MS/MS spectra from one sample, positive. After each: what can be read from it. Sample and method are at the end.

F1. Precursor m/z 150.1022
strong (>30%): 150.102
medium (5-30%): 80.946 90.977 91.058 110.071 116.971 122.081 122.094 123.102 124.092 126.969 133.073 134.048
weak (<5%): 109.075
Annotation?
Best ion formula, uncertain: C8H12N3+. This scan alone may not settle the call. RT = 9.3 min

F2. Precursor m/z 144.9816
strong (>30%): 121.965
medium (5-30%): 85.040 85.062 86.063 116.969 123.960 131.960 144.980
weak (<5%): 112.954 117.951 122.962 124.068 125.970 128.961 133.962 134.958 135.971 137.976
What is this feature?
Likely inorganic or metal-containing ion. Estimated probability 0.80. RT = 8.4 min

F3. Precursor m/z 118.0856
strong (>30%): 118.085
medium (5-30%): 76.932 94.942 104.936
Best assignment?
Composition C5H12NO2+; not identified further. This scan alone may not settle the call. RT = 8.8 min

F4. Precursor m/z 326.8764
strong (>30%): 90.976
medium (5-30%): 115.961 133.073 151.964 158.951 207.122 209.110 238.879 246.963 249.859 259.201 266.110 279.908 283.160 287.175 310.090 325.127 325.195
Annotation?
Probably not a sample metabolite as such: salt cluster ion, C2H6O6Cl2Na4K+. This scan alone may not settle the call. Estimated probability 0.94. RT = 9.4 min

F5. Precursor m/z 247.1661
strong (>30%): 124.086 [C6H10N3+ loss of C6H9N3]
medium (5-30%): 80.949 97.090 125.088 148.063 [C6H6N5+ loss of C6H13N] 148.085 [C8H10N3+ loss of C4H9N3] 163.969 165.108 173.126 187.084 189.112 [C10H13N4+ loss of C2H6N2] 206.140 [C10H16N5+ loss of C2H3N] 247.170
weak (<5%): 107.971 121.084 158.072 189.088 [C8H9N6+ loss of C4H10] 207.124
Best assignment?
Composition C12H19N6+; not identified further. This scan alone may not settle the call. Estimated probability 0.95. RT = 8.8 min

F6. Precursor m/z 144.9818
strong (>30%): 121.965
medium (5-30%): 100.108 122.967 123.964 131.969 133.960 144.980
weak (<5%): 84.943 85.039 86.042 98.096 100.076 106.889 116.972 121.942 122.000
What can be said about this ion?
Likely inorganic or metal-containing ion. This scan alone may not settle the call. Estimated probability 0.78. RT = 9.0 min

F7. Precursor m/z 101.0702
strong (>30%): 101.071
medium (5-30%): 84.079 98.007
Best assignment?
Best ion formula, uncertain: C4H9N2O+. This scan alone may not settle the call. RT = 9.0 min

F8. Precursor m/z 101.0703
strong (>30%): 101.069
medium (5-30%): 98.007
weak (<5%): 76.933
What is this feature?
Best ion formula, uncertain: C4H9N2O+. This scan alone may not settle the call. RT = 8.5 min

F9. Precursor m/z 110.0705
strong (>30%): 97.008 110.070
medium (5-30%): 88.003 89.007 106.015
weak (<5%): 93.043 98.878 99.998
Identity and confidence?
C5H8N3+; most likely C5H7N3 as [M+H]+. No structure assigned. RT = 9.1 min

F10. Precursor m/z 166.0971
strong (>30%): 124.085 [C6H10N3+ loss of C2H2O] 166.097 [C8H12N3O+ (precursor)]
medium (5-30%): 125.072 125.088
weak (<5%): 80.051 80.945 81.044 82.047 83.058 84.047 84.081 107.067 135.093 137.966 141.065 145.074 148.083 150.075
What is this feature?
C8H12N3O+; most likely C8H11N3O as [M+H]+. No structure assigned. This scan alone may not settle the call. Estimated probability 0.91. RT = 9.8 min.
Candidates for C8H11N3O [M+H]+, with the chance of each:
  N-(2,5-dimethylpyrimidin-4-yl)acetamide, CC(=O)Nc1nc(C)ncc1C (in silico), p=0.07
  CC(=O)Nc1cnc(C)nc1C (in silico), p=0.06
  1-(4,6-dimethyl-1,3,5-triazin-2-yl)propan-2-one, CC(=O)Cc1nc(C)nc(C)n1, p=0.03
  none of these, p=0.84

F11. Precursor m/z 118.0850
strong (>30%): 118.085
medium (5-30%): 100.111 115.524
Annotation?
Composition C5H12NO2+; not identified further. This scan alone may not settle the call. RT = 8.8 min

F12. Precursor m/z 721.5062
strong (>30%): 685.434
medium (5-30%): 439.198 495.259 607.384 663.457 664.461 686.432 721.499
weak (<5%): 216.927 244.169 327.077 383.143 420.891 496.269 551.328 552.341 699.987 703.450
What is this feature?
Best ion formula, uncertain: C44H70N2O4P+. This ion alone may not settle the call. Much of the strong signal is not assigned to this ion. RT = 9.9 min

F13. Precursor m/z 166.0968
strong (>30%): 124.086 [C6H10N3+ loss of C2H2O] 166.097 [C8H12N3O+ (precursor)]
medium (5-30%): 109.073 125.080 148.090
weak (<5%): 80.947 81.040 82.060 82.946 83.053 84.046 84.070 85.043 85.078 108.043 120.084 149.083 149.109
What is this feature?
C8H12N3O+; most likely C8H11N3O as [M+H]+. No structure assigned. This scan alone may not settle the call. Estimated probability 0.84. RT = 8.7 min.
Candidates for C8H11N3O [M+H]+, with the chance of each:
  N-(2,5-dimethylpyrimidin-4-yl)acetamide, CC(=O)Nc1nc(C)ncc1C (in silico), p=0.08
  CC(=O)Nc1cnc(C)nc1C (in silico), p=0.04
  CC(=O)Nc1nc(C)cnc1C (in silico), p=0.03
  none of these, p=0.85

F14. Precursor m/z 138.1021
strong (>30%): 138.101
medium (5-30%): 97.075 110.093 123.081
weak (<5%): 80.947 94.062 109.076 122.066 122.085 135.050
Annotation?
Best ion formula, uncertain: C7H12N3+. RT = 9.4 min

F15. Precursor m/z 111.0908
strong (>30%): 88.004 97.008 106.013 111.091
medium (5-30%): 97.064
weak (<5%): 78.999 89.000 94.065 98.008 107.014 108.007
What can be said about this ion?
Best ion formula, uncertain: C6H11N2+. This scan alone may not settle the call. RT = 9.1 min

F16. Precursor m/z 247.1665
strong (>30%): 124.086 [C6H10N3+ loss of C6H9N3]
medium (5-30%): 80.949 107.061 [C6H7N2+ loss of C6H12N4] 134.105 137.985 148.086 [C8H10N3+ loss of C4H9N3] 163.967 165.071 165.105 165.960 177.001 181.980 182.974 205.120 [C9H13N6+ loss of C3H6] 206.140 [C10H16N5+ loss of C2H3N]
weak (<5%): 149.087 150.078 [C6H8N5+ loss of C6H11N] 162.103 [C9H12N3+ loss of C3H7N3]
What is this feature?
Best ion formula, uncertain: C12H19N6+. This scan alone may not settle the call. Estimated probability 0.90. RT = 9.3 min

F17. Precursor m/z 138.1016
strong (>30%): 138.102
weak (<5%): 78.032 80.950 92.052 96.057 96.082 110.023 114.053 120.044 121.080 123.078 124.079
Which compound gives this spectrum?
Composition C7H12N3+; not identified further. This scan alone may not settle the call. RT = 9.9 min

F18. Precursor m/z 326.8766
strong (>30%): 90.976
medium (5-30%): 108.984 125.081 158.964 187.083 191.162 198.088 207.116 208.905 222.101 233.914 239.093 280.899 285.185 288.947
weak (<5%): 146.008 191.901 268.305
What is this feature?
Probably not a sample metabolite as such: salt cluster ion, C2H6O6Cl2Na4K+. This scan alone may not settle the call. Estimated probability 0.92. RT = 9.9 min

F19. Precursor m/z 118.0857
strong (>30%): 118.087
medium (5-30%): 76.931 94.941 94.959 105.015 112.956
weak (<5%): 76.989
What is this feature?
Best ion formula, uncertain: C5H12NO2+. This scan alone may not settle the call. RT = 8.3 min

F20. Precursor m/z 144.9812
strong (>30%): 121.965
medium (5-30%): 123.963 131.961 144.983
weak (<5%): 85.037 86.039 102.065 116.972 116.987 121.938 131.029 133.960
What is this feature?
Likely inorganic or metal-containing ion. Estimated probability 0.80. RT = 9.5 min

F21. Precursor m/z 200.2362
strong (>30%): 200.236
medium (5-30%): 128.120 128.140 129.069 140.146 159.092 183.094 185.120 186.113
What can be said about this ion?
Best ion formula, uncertain: C13H30N+. This scan alone may not settle the call. RT = 9.6 min

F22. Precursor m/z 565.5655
strong (>30%): 282.277 [C18H36NO+] 299.306 [C18H39N2O+] 309.326 [C20H41N2+] 310.312 [C20H40NO+] 327.337 [C20H43N2O+] 565.565 [C36H73N2O2+ (precursor)]
medium (5-30%): 158.959 281.298 283.284 299.260 300.308 301.307 [C19H41O2+] 311.317 328.344
weak (<5%): 282.179 312.293 344.160 371.051
What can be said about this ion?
[M+H]+ of C36H72N2O2; probably N-[2-(hexadecanoylamino)ethyl]octadecanamide, CCCCCCCCCCCCCCCCCC(=O)NCCNC(=O)CCCCCCCCCCCCCCC or a near isomer. Estimated probability 0.71. RT = 9.6 min.
Candidates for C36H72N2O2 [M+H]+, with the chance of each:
  N-[2-(hexadecanoylamino)ethyl]octadecanamide, CCCCCCCCCCCCCCCCCC(=O)NCCNC(=O)CCCCCCCCCCCCCCC, p=0.71
  none of these, p=0.29

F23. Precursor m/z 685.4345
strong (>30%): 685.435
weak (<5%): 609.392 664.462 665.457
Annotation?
Best ion formula, uncertain: C42H63NaO4P+. This ion alone may not settle the call. RT = 9.9 min

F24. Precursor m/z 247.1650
strong (>30%): 124.086
medium (5-30%): 125.092 189.116 191.111 206.140 [C9H20NO4+ loss of C2H3N] 230.093
weak (<5%): 80.946 87.975 95.061 124.057 148.082 153.976 161.112 163.099 165.097 165.914 170.072 174.114
Identity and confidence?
Best ion formula, uncertain: C11H23N2O4+. Estimated probability 0.51. RT = 9.8 min

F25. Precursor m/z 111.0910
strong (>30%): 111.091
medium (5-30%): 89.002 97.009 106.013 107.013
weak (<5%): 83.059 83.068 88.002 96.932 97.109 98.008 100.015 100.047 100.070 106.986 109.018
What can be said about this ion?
Best ion formula, uncertain: C6H11N2+. This scan alone may not settle the call. RT = 9.6 min

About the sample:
Study organism: Escherichia coli
Instrument: maXis 4G
Study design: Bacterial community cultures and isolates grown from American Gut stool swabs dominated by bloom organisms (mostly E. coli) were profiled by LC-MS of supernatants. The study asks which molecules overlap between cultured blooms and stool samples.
Extract: solid-phase extraction, methanol eluate
Medium: tryptic soy broth
Material: culture supernatant
Data set: AMG Bloom Attack
